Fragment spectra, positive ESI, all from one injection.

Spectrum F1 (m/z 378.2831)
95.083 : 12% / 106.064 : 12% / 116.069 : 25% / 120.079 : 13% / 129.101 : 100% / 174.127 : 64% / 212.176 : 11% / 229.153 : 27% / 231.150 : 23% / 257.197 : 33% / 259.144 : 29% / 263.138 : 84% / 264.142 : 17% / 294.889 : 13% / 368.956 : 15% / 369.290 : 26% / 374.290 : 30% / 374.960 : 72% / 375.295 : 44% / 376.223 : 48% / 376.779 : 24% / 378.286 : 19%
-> Small ions: 116.069 C5H10NO2+. No formula scored well. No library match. tR 6.1 min.

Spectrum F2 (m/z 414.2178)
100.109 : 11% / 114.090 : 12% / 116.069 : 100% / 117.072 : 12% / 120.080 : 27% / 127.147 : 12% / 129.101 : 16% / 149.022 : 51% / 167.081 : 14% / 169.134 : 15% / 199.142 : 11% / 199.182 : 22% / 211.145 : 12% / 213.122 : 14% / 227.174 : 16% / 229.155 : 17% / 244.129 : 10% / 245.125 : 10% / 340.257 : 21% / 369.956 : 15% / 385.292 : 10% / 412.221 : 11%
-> Small ions: 127.147 C9H19+, 116.069 C5H10NO2+, 100.109 C6H14N+. Formula candidates: C23H32N3O2S+ (73% of fragment height). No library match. tR 5.7 min.

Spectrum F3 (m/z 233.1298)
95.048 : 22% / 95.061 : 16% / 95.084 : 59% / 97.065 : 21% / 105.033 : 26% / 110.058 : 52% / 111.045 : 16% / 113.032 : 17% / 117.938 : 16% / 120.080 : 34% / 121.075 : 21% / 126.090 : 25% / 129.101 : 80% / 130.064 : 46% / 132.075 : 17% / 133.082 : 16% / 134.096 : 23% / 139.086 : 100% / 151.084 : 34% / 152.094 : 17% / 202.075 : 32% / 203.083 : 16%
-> Small ions: 95.061 C5H7N2+. Formula candidates: C10H21N2O2S+ (83% of fragment height). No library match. tR 6.1 min.

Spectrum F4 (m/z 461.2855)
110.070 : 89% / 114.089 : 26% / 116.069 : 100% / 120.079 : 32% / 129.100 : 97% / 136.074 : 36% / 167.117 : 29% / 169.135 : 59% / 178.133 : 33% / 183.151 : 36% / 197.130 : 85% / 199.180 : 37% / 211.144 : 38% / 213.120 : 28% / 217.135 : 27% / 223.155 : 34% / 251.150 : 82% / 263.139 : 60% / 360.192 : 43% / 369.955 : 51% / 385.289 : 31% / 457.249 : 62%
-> Small ions: 116.069 C5H10NO2+. No formula scored well. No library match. tR 5.6 min.

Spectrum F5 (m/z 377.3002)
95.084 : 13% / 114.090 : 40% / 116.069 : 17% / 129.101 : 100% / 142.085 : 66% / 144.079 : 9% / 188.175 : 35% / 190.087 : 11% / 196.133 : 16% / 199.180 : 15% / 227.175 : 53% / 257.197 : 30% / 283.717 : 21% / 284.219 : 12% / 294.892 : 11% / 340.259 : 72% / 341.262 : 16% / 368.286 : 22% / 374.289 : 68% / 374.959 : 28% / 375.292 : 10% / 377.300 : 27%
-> Small ions: 116.069 C5H10NO2+. No formula scored well. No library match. tR 5.8 min.

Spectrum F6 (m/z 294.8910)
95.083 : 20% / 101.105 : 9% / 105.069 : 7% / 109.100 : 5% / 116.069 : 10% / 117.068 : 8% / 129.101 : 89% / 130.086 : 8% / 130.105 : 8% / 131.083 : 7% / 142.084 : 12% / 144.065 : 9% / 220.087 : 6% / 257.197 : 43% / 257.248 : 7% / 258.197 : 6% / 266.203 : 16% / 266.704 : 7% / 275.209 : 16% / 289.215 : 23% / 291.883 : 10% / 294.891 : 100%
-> No formula scored well. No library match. tR 5.9 min.

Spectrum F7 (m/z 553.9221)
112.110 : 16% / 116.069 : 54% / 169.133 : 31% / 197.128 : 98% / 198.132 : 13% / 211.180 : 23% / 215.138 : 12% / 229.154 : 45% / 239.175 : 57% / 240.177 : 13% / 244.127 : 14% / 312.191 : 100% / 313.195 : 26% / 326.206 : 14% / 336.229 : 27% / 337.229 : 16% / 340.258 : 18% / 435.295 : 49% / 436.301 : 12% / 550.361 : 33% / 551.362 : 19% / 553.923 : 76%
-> Small ions: 116.069 C5H10NO2+, 112.110 C7H14N+. No formula scored well. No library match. tR 6.1 min.

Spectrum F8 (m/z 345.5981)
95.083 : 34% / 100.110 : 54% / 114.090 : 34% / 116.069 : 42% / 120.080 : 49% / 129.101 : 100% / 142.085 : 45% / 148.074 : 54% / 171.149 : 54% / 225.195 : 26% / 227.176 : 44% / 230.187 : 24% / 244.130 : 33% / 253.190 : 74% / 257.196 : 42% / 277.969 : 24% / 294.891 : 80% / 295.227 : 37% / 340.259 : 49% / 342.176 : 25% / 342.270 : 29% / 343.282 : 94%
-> Small ions: 116.069 C5H10NO2+, 100.110 C6H14N+. No formula scored well. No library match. tR 6.0 min.

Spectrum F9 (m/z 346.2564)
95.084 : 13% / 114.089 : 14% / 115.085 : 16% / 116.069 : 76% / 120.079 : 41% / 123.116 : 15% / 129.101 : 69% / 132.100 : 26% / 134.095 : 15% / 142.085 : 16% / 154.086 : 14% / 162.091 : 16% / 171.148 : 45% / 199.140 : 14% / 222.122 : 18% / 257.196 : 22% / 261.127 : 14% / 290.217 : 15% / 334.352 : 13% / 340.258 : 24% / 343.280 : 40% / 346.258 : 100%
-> Small ions: 116.069 C5H10NO2+, 115.085 C5H11N2O+. No formula scored well. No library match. tR 6.1 min.

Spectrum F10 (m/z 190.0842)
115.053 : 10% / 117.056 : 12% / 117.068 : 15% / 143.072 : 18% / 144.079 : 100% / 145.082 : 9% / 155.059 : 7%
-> Precursor loses CH2O2 to 144.079. Formula candidates: C11H12NO2+ (77% of fragment height). If right, neutral C11H11NO2, [M+H]+. Assuming C11H12NO2+: main product ions: 144.079 C10H10N+, 117.068 C9H9+, 115.053 C9H7+. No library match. tR 5.8 min.

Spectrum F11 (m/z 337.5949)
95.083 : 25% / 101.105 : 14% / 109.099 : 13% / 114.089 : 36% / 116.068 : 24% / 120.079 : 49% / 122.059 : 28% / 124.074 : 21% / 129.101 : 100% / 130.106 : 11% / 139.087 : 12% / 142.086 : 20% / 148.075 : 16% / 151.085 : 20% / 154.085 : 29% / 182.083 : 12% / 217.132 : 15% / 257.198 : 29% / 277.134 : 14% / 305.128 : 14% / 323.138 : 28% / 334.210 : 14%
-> Small ions: 116.068 C5H10NO2+, 101.105 C5H13N2+. No formula scored well. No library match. tR 6.2 min.

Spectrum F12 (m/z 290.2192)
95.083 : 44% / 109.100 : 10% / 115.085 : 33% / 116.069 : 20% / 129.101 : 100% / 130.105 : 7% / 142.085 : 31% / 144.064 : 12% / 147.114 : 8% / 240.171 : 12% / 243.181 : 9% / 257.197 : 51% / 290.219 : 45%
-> Small ions: 115.085 C5H11N2O+. Formula candidates: C17H28N3O+ (72% of fragment height). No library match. tR 6.1 min.

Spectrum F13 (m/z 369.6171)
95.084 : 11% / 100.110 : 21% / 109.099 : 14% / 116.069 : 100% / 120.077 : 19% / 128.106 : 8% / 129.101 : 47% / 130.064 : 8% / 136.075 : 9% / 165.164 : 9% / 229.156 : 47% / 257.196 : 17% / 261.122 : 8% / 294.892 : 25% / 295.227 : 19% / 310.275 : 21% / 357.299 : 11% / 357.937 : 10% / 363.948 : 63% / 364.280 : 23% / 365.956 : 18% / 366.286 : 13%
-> Small ions: 165.164 C12H21+, 116.069 C5H10NO2+, 100.110 C6H14N+. No formula scored well. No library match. tR 5.8 min.

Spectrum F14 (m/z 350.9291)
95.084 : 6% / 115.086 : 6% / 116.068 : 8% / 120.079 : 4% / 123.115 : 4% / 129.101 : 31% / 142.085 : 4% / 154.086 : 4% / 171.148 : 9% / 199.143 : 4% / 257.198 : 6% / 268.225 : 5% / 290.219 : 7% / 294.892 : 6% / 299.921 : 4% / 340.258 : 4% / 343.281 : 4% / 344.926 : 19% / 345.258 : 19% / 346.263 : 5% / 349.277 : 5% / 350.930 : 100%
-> Small ions: 116.068 C5H10NO2+, 115.086 C5H11N2O+. No formula scored well. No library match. tR 6.0 min.

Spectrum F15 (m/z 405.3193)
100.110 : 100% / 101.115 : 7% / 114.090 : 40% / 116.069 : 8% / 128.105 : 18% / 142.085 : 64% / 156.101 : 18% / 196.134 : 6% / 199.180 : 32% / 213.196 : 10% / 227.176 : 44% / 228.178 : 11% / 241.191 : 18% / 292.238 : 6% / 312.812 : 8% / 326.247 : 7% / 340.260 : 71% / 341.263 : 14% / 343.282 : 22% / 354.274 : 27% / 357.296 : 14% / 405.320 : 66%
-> Small ions: 116.069 C5H10NO2+, 100.110 C6H14N+. Formula candidates: C23H41N4O2+ (91% of fragment height). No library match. tR 6.1 min.

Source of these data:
Organism: Xenorhabdus
Instrument: impact
Preparation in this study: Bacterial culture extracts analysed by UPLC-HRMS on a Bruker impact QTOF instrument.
Title: Xenorhabdus Photorhabdus GoetheUni
Repository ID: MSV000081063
